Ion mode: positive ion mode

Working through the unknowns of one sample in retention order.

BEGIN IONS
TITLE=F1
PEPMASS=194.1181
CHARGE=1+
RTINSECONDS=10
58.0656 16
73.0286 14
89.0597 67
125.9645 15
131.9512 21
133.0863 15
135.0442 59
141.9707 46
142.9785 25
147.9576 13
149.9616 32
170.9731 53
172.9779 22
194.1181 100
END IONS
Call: Best ion formula, uncertain: C11H16NO2+. This scan alone may not settle the call.

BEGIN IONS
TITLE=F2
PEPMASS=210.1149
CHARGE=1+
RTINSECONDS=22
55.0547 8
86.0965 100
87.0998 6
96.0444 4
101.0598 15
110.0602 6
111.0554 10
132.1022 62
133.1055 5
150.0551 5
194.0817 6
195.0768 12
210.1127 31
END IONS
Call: Fragments with one fitting formula: 132.1022 C6H14NO2+, 86.0965 C5H12N+, 55.0547 C4H7+. Commonly read as 86.0965 (leucine or isoleucine immonium), though other structures fit.

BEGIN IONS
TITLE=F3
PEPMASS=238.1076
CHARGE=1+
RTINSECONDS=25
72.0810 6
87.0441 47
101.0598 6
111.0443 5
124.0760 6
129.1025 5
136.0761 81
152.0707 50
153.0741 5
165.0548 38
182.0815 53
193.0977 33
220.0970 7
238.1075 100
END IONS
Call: Tentatively 3-(4-hydroxyphenyl)-2-(propanoylamino)propanoic acid, CCC(=O)NC(Cc1ccc(O)cc1)C(=O)O (C12H15NO4, [M+H]+).
Peak assignments: 72.0810 C4H10N+ (loss of C8H6O4); 87.0441 C4H7O2+ (loss of C8H9NO2); 101.0598 C5H9O2+ (loss of C7H7NO2); 111.0443 C6H7O2+ (loss of C6H9NO2); 124.0760 C7H10NO+ (loss of C5H6O3); 136.0761 C8H10NO+ (loss of C4H6O3); 152.0707 C8H10NO2+ (loss of C4H6O2); 165.0548 C9H9O3+ (loss of C3H7NO); 182.0815 C9H12NO3+ (loss of C3H4O); 220.0970 C12H14NO3+ (loss of H2O); 238.1075 C12H16NO4+ precursor
Structure candidates for C12H15NO4 [M+H]+, most likely first: 3-(4-hydroxyphenyl)-2-(propanoylamino)propanoic acid, CCC(=O)NC(Cc1ccc(O)cc1)C(=O)O: 53%; something else: 47%

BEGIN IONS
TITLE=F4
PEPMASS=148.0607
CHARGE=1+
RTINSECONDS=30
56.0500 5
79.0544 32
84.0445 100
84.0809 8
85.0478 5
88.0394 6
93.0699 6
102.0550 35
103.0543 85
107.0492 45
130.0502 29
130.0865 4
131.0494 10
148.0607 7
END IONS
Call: [M+H]+ of C5H9NO4, probably glutamic acid, NC(CCC(=O)O)C(=O)O.

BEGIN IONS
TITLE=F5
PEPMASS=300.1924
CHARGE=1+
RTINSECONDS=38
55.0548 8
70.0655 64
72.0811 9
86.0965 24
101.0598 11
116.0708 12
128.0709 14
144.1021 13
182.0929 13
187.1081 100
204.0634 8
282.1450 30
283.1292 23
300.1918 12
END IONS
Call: C14H26N3O4+; most likely C14H25N3O4 as [M+H]+. No structure assigned.
Peak assignments: 55.0548 C4H7+; 70.0655 C4H8N+; 72.0811 C4H10N+; 86.0965 C5H12N+; 101.0598 C5H9O2+ (loss of C9H17N3O2); 116.0708 C5H10NO2+ (loss of C9H16N2O2); 128.0709 C6H10NO2+ (loss of C8H16N2O2); 144.1021 C7H14NO2+ (loss of C7H12N2O2); 182.0929 C8H12N3O2+ (loss of C6H14O2); 187.1081 C8H15N2O3+ (loss of C6H11NO); 300.1918 C14H26N3O4+ precursor
Structure candidates for C14H25N3O4 [M+H]+, most likely first: Ile-Pro-Ala, CCC(C)C(N)C(=O)N1CCCC1C(=O)NC(C)C(=O)O: 16%; Leu-Pro-Ala, CC(C)CC(N)C(=O)N1CCCC1C(=O)NC(C)C(=O)O: 11%; something else: 73%

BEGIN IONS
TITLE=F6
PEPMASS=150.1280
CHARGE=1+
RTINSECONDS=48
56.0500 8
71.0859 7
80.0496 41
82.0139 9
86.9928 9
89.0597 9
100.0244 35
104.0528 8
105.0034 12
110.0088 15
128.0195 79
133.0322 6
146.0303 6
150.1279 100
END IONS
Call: Best ion formula, uncertain: C10H16N+. The call may need more than this one scan.

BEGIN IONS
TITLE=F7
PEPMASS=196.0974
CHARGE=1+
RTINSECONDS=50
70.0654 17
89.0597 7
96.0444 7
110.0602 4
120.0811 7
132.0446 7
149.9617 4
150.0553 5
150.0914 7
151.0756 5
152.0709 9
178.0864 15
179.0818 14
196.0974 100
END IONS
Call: C10H14NO3+; most likely C10H13NO3 as [M+H]+. No structure assigned.
Peak assignments: 70.0654 C4H8N+ (loss of C6H6O3); 89.0597 C4H9O2+ (loss of C6H5NO); 96.0444 C5H6NO+ (loss of C5H8O2); 110.0602 C6H8NO+ (loss of C4H6O2); 120.0811 C8H10N+ (loss of C2H4O3); 132.0446 C8H6NO+ (loss of C2H8O2); 150.0553 C8H8NO2+ (loss of C2H6O); 150.0914 C9H12NO+ (loss of CH2O2); 151.0756 C9H11O2+ (loss of CH3NO); 152.0709 C8H10NO2+ (loss of C2H4O); 178.0864 C10H12NO2+ (loss of H2O); 196.0974 C10H14NO3+ precursor

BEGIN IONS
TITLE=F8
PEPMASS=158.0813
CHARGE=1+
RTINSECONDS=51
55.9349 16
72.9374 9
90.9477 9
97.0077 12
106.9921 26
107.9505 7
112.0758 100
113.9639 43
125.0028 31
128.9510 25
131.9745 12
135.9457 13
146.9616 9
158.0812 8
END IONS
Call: C7H12NO3+; most likely C7H11NO3 as [M+H]+. No structure assigned. Much of the strong signal is not assigned to this ion.
